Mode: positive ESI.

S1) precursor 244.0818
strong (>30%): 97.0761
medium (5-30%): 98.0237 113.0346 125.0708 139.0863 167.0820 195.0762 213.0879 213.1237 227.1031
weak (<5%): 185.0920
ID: Ion formula probably C10H14NO6+. This ion alone may not settle the call. Some main peaks are unassigned, so the spectrum may be mixed. tR 62 s.

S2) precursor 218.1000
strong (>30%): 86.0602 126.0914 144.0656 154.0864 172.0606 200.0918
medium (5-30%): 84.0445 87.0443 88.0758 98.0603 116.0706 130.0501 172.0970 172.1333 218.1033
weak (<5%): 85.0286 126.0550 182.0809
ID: Low-mass fragments fit 144.0656 C6H10NO3+, 88.0758 C4H10NO+. Formula: undetermined. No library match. tR 65 s.

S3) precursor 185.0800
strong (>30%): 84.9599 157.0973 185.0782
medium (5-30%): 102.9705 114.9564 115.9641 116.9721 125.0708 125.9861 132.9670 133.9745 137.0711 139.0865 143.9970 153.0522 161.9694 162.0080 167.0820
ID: Low-mass fragments fit 137.0711 C7H9N2O+. Formula: undetermined. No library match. tR 66 s.

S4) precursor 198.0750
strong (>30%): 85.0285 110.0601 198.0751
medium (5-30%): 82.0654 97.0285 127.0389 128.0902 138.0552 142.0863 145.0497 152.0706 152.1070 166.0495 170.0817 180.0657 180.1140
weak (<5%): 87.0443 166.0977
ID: Precursor loses CH4O to 166.0495. Low-mass fragments fit 170.0817 C8H12NO3+, 152.0706 C8H10NO2+, 142.0863 C7H12NO2+, 138.0552 C7H8NO2+, 127.0389 C6H7O3+, 110.0601 C6H8NO+, 97.0285 C5H5O2+, 87.0443 C4H7O2+, 85.0285 C4H5O2+, 82.0654 C5H8N+. Formula: undetermined. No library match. tR 66 s.

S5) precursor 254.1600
strong (>30%): 150.0665 [C7H8N3O+] 194.1286 [C10H16N3O+ (loss of CH4N2O)] 195.1124 [C10H15N2O2+ (loss of CH5N3)] 208.0972 222.0896 254.1602 [C11H20N5O2+ precursor]
medium (5-30%): 124.0392 [C6H6NO2+] 129.0186 151.0742 [C7H9N3O+•] 173.0812 176.0819 [C9H10N3O+ (loss of C2H10N2O)] 187.0502 190.0982 [C10H12N3O+ (loss of CH8N2O)] 194.0936 201.0760 204.0767 218.0923 236.0970
ID: Likely formula C11H19N5O2 ([M+H]+, ion C11H20N5O2+). This scan alone may not settle the call. tR 66 s.
Chance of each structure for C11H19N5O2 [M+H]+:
- Verpacamide A, NC(N)=NCCCC1NC(=O)C2CCCN2C1=O (0.48)
- not listed (0.52)

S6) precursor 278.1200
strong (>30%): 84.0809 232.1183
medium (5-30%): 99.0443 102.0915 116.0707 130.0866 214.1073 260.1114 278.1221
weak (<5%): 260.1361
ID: Low-mass fragments fit 116.0707 C5H10NO2+, 102.0915 C5H12NO+, 99.0443 C5H7O2+, 84.0809 C5H10N+. Formula: undetermined. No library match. tR 70 s.

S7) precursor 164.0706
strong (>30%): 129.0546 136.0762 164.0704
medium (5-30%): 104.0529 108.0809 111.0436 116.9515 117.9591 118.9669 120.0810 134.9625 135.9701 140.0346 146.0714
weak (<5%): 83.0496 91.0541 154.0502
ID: Ion formula probably C9H10NO2+. tR 70 s.

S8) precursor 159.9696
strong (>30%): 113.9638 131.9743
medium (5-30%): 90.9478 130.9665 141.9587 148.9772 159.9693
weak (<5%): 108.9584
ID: Reads as inorganic or metal-containing ion. tR 71 s.

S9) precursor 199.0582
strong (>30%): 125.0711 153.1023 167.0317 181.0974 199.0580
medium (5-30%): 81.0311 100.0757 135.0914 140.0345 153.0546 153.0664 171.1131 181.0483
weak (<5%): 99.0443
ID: Ion formula probably C7H12NaO5+. tR 72 s.

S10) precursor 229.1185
strong (>30%): 98.9843 197.0922 [C9H13N2O3+ (loss of CH4O)] 229.1186 [C10H17N2O4+ precursor]
medium (5-30%): 151.0867 [C8H11N2O+ (loss of C2H6O3)] 169.0495 [C8H9O4+ (loss of C2H8N2)] 179.0819 [C9H11N2O2+ (loss of CH6O2)] 199.0603 211.1078 [C10H15N2O3+ (loss of H2O)]
weak (<5%): 123.0917 [C7H11N2+] 173.0211
ID: Likely formula C10H16N2O4 ([M+H]+, ion C10H17N2O4+). tR 74 s.

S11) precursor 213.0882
strong (>30%): 125.0710 [C6H9N2O+ (loss of C3H4O3)] 195.0766 [C9H11N2O3+ (loss of H2O)]
medium (5-30%): 139.0866 [C7H11N2O+ (loss of C2H2O3)] 153.0660 [C7H9N2O2+ (loss of C2H4O2)] 213.0870 [C9H13N2O4+ precursor]
ID: [M+H]+ of C9H12N2O4; a weak lead is O=C(O)CC1NC(=O)C2CCCN2C1=O or something close to it. tR 74 s.
Chance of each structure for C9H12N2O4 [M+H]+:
- O=C(O)CC1NC(=O)C2CCCN2C1=O (0.57)
- not listed (0.43)

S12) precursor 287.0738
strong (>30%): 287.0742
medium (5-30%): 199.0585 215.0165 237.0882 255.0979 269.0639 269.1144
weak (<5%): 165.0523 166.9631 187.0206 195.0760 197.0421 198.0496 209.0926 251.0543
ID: Likely formula C10H16O8 ([M+Na]+, ion C10H16NaO8+). tR 76 s.

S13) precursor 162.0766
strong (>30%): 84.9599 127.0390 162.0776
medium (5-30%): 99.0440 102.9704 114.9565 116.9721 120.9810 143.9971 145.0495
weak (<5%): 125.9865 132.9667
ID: Likely formula C6H8O4 ([M+NH4]+, ion C6H12NO4+). Some main peaks are unassigned, so the spectrum may be mixed. tR 76 s.

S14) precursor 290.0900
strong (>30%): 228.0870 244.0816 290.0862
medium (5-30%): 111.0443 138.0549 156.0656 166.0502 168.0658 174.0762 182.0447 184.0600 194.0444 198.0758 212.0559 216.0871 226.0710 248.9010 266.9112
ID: Low-mass fragments fit 168.0658 C8H10NO3+, 156.0656 C7H10NO3+, 111.0443 C6H7O2+. Formula: undetermined. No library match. tR 80 s.

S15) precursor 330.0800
strong (>30%): 136.0624 268.0794 [C10H15NNaO6+ (loss of CH2O3)] 286.0897 [C10H17NNaO7+ (loss of CO2)]
medium (5-30%): 194.0429 [C7H9NNaO4+] 196.0582 [C7H11NNaO4+] 224.0535 [C8H11NNaO5+] 228.0848 [C8H15NNaO5+] 330.0808 [C11H17NNaO9+ precursor]
weak (<5%): 84.0445 [C4H6NO+]
ID: Likely formula C11H17NO9 ([M+Na]+, ion C11H17NNaO9+). tR 80 s.

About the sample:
Source: Fusarium culmorum and Serratia plymuthica
MS platform: Q-Exactive
Preparation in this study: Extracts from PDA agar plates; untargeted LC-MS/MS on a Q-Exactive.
Medium: PDA agar
Treatment: co-culture interaction zone
Dataset: Fusarium - Serratia Interaction
